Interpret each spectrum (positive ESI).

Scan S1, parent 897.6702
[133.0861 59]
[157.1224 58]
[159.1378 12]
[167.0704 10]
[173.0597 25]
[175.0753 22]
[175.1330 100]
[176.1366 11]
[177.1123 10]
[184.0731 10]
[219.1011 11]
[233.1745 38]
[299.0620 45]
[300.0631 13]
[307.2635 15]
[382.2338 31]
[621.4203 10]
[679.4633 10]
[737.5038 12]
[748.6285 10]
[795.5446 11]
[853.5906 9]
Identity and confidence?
No confident formula. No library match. Retention time: 1996 s.

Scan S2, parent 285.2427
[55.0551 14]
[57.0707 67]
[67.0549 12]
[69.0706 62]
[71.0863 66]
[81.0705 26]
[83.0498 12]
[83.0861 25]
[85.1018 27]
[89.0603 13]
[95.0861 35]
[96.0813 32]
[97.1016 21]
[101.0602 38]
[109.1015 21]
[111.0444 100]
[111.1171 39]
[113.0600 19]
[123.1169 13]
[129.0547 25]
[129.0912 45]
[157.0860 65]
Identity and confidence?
Low-mass fragments fit 123.1169 C9H15+, 113.0600 C6H9O2+, 111.1171 C8H15+, 109.1015 C8H13+, 101.0602 C5H9O2+, 97.1016 C7H13+, 95.0861 C7H11+, 89.0603 C4H9O2+, 85.1018 C6H13+, 83.0861 C6H11+, 83.0498 C5H7O+, 81.0705 C6H9+, 71.0863 C5H11+, 69.0706 C5H9+, 67.0549 C5H7+, 57.0707 C4H9+, 55.0551 C4H7+. No confident formula. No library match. Retention time: 2002 s.

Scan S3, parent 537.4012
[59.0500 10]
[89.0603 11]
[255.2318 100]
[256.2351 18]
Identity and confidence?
Low-mass fragments fit 89.0603 C4H9O2+, 59.0500 C3H7O+. No confident formula. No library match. Retention time: 2004 s.

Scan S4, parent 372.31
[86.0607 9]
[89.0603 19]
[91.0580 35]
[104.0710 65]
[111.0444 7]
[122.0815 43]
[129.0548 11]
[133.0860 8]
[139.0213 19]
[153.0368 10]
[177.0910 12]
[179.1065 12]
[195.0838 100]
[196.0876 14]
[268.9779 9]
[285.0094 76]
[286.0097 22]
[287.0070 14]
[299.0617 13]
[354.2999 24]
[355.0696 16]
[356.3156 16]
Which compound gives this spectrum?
Low-mass fragments fit 122.0815 C4H12NO3+, 111.0444 C6H7O2+, 104.0710 C4H10NO2+, 89.0603 C4H9O2+, 86.0607 C4H8NO+. Often a marker: 89.0603 (polyethylene glycol unit); isomers are possible. No confident formula. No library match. Retention time: 1994 s.

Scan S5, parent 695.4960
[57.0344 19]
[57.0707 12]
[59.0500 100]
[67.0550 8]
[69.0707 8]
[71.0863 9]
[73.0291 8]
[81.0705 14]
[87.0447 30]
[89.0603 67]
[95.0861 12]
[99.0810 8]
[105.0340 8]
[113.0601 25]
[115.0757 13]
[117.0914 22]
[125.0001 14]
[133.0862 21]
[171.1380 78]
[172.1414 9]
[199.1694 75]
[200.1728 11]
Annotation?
Low-mass fragments fit 117.0914 C6H13O2+, 115.0757 C6H11O2+, 113.0601 C6H9O2+, 99.0810 C6H11O+, 95.0861 C7H11+, 89.0603 C4H9O2+, 87.0447 C4H7O2+, 81.0705 C6H9+, 73.0291 C3H5O2+, 71.0863 C5H11+, 69.0707 C5H9+, 67.0550 C5H7+, 59.0500 C3H7O+, 57.0707 C4H9+, 57.0344 C3H5O+. Often a marker: 89.0603 (polyethylene glycol unit); isomers are possible. No confident formula. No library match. Retention time: 1998 s.

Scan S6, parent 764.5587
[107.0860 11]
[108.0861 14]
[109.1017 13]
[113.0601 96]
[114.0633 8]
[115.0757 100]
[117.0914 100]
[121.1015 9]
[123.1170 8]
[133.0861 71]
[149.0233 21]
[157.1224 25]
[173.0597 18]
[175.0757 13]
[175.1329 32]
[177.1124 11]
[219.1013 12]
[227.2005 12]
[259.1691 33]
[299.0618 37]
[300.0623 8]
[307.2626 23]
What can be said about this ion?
Low-mass fragments fit 123.1170 C9H15+, 121.1015 C9H13+, 117.0914 C6H13O2+, 115.0757 C6H11O2+, 113.0601 C6H9O2+, 109.1017 C8H13+, 107.0860 C8H11+. No confident formula. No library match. Retention time: 1994 s.

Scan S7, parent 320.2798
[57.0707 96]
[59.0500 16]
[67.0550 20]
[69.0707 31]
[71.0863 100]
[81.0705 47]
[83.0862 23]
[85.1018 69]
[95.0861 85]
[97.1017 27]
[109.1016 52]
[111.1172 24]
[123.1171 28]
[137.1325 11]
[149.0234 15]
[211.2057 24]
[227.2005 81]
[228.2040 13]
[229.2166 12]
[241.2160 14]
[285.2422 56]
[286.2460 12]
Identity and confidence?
Low-mass fragments fit 111.1172 C8H15+, 109.1016 C8H13+, 97.1017 C7H13+, 95.0861 C7H11+, 85.1018 C6H13+, 83.0862 C6H11+, 81.0705 C6H9+, 71.0863 C5H11+, 69.0707 C5H9+, 67.0550 C5H7+, 59.0500 C3H7O+, 57.0707 C4H9+. No confident formula. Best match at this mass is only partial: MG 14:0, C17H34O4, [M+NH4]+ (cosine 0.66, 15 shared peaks). Retention time: 2008 s.

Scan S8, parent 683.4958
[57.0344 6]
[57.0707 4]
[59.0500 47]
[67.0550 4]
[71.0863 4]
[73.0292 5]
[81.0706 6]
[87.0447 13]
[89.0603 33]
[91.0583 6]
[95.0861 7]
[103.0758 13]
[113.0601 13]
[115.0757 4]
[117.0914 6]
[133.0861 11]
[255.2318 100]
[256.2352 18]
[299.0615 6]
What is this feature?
Low-mass fragments fit 117.0914 C6H13O2+, 113.0601 C6H9O2+, 103.0758 C5H11O2+, 95.0861 C7H11+, 89.0603 C4H9O2+, 87.0447 C4H7O2+, 81.0706 C6H9+, 59.0500 C3H7O+, 57.0344 C3H5O+. Often a marker: 89.0603 (polyethylene glycol unit); isomers are possible. No confident formula. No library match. Retention time: 1998 s.

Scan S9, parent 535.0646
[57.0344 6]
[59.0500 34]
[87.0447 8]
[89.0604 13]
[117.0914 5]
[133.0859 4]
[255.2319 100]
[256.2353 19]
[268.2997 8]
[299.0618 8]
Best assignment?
Low-mass fragments fit 89.0604 C4H9O2+, 87.0447 C4H7O2+, 59.0500 C3H7O+, 57.0344 C3H5O+. No confident formula. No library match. Retention time: 1994 s.

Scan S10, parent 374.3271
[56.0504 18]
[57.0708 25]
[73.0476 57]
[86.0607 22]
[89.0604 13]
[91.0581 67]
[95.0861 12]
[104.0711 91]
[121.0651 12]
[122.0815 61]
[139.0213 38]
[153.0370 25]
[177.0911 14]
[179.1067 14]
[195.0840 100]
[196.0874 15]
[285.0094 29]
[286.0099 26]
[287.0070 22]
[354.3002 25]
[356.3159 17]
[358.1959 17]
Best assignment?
Low-mass fragments fit 122.0815 C4H12NO3+, 121.0651 C8H9O+, 104.0711 C4H10NO2+, 95.0861 C7H11+, 89.0604 C4H9O2+, 86.0607 C4H8NO+, 56.0504 C3H6N+. No confident formula. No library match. Retention time: 1998 s.

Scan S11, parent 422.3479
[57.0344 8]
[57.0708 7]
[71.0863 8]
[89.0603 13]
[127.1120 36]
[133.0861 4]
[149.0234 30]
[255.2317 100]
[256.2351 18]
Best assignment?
Low-mass fragments fit 127.1120 C8H15O+, 89.0603 C4H9O2+, 71.0863 C5H11+, 57.0708 C4H9+, 57.0344 C3H5O+. No confident formula. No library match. Retention time: 2005 s.

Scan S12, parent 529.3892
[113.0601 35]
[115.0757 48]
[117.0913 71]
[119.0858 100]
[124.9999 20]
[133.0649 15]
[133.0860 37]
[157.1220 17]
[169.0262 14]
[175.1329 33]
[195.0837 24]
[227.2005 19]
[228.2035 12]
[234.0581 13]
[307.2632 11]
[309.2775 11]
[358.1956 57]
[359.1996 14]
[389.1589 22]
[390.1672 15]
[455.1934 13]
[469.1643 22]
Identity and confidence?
Low-mass fragments fit 119.0858 C9H11+, 117.0913 C6H13O2+, 115.0757 C6H11O2+, 113.0601 C6H9O2+. No confident formula. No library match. Retention time: 1999 s.

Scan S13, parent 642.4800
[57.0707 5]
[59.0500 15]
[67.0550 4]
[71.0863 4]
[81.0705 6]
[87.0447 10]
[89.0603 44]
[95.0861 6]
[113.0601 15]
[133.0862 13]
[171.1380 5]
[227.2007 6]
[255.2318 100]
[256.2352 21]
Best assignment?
Low-mass fragments fit 113.0601 C6H9O2+, 95.0861 C7H11+, 89.0603 C4H9O2+, 87.0447 C4H7O2+, 81.0705 C6H9+, 59.0500 C3H7O+, 57.0707 C4H9+. Often a marker: 89.0603 (polyethylene glycol unit); isomers are possible. No confident formula. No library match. Retention time: 1996 s.

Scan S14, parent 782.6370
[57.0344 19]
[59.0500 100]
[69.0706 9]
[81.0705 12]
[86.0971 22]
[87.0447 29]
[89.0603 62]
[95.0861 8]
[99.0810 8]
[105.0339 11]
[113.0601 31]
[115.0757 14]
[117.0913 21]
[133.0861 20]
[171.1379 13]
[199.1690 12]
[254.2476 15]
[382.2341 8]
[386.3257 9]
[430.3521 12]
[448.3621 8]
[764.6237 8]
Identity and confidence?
Low-mass fragments fit 117.0913 C6H13O2+, 115.0757 C6H11O2+, 113.0601 C6H9O2+, 99.0810 C6H11O+, 95.0861 C7H11+, 89.0603 C4H9O2+, 87.0447 C4H7O2+, 86.0971 C5H12N+, 81.0705 C6H9+, 69.0706 C5H9+, 59.0500 C3H7O+, 57.0344 C3H5O+. Often a marker: 89.0603 (polyethylene glycol unit), 86.0971 (leucine or isoleucine immonium); isomers are possible. No confident formula. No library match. Retention time: 1998 s.

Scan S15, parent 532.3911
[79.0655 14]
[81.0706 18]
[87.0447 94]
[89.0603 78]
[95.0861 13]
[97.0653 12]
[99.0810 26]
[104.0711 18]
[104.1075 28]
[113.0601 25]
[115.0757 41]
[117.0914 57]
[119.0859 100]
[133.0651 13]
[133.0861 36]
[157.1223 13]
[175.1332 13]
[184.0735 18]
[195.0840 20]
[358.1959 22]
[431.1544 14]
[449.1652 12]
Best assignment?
Low-mass fragments fit 119.0859 C9H11+, 117.0914 C6H13O2+, 115.0757 C6H11O2+, 113.0601 C6H9O2+, 104.1075 C5H14NO+, 104.0711 C4H10NO2+, 99.0810 C6H11O+, 97.0653 C6H9O+, 95.0861 C7H11+, 89.0603 C4H9O2+, 87.0447 C4H7O2+, 81.0706 C6H9+. Often a marker: 104.1075 (choline), 89.0603 (polyethylene glycol unit); isomers are possible. No confident formula. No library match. Retention time: 1998 s.

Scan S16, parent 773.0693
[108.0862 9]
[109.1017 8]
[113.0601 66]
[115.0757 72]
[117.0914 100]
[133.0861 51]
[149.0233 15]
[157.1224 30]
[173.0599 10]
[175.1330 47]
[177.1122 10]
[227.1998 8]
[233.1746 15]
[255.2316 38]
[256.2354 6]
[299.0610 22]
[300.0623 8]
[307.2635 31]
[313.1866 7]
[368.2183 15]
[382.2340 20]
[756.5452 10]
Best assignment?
Low-mass fragments fit 117.0914 C6H13O2+, 115.0757 C6H11O2+, 113.0601 C6H9O2+, 109.1017 C8H13+. No confident formula. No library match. Retention time: 2003 s.

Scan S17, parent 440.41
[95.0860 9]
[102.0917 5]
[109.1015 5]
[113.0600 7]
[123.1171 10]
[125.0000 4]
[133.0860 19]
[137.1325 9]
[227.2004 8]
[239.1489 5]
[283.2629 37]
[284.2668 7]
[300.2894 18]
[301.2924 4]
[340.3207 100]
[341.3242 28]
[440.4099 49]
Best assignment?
Low-mass fragments fit 123.1171 C9H15+, 113.0600 C6H9O2+, 109.1015 C8H13+, 102.0917 C5H12NO+, 95.0860 C7H11+. No confident formula. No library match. Retention time: 2006 s.

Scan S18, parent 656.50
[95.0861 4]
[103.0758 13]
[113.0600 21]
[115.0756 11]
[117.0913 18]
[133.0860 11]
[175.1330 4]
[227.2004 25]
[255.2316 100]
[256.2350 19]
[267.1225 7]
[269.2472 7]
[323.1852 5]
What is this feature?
Low-mass fragments fit 117.0913 C6H13O2+, 115.0756 C6H11O2+, 113.0600 C6H9O2+, 103.0758 C5H11O2+. No confident formula. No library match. Retention time: 2003 s.

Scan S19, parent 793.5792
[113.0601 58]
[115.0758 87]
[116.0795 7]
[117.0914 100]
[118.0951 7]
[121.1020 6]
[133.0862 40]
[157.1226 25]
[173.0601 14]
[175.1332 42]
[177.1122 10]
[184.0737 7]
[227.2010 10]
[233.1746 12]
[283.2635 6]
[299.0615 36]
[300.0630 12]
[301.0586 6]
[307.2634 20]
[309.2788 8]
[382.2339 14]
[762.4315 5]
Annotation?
Low-mass fragments fit 121.1020 C9H13+, 117.0914 C6H13O2+, 115.0758 C6H11O2+, 113.0601 C6H9O2+. No confident formula. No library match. Retention time: 1994 s.

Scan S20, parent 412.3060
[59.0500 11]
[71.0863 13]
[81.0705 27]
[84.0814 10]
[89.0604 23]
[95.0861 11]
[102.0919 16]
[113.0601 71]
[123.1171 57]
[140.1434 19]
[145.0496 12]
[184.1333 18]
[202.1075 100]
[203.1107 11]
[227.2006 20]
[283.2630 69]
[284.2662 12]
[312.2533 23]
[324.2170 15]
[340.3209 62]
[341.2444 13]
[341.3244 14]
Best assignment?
Low-mass fragments fit 123.1171 C9H15+, 113.0601 C6H9O2+, 102.0919 C5H12NO+, 95.0861 C7H11+, 89.0604 C4H9O2+, 84.0814 C5H10N+, 81.0705 C6H9+, 71.0863 C5H11+, 59.0500 C3H7O+. Often a marker: 89.0604 (polyethylene glycol unit); isomers are possible. No confident formula. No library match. Retention time: 2007 s.

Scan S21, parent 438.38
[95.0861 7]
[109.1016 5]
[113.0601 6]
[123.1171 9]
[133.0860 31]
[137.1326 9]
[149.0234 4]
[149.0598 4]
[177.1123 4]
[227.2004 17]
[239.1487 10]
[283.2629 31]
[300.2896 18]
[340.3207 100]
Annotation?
Low-mass fragments fit 123.1171 C9H15+, 113.0601 C6H9O2+, 109.1016 C8H13+, 95.0861 C7H11+. No confident formula. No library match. Retention time: 2006 s.

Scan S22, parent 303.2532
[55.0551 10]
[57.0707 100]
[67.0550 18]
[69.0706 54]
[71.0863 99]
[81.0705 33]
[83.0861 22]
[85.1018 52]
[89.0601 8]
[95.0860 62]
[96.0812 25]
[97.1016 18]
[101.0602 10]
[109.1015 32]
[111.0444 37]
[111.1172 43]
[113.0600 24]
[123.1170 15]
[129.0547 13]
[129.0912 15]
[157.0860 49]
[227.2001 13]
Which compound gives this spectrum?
Low-mass fragments fit 111.1172 C8H15+, 101.0602 C5H9O2+, 97.1016 C7H13+, 96.0812 C6H10N+, 95.0860 C7H11+, 89.0601 C4H9O2+, 85.1018 C6H13+, 83.0861 C6H11+, 81.0705 C6H9+, 71.0863 C5H11+, 69.0706 C5H9+, 67.0550 C5H7+, 57.0707 C4H9+, 55.0551 C4H7+. No confident formula. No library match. Retention time: 2004 s.

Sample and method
Organism: Theonella swinhoei
Acquired on: Q Exactive
Study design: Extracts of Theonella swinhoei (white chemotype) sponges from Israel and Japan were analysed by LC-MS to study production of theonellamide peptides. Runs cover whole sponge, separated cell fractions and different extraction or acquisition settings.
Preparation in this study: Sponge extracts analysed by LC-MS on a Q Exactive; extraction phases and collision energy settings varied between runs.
Data set: Theonella swinhoei (white chemotype)
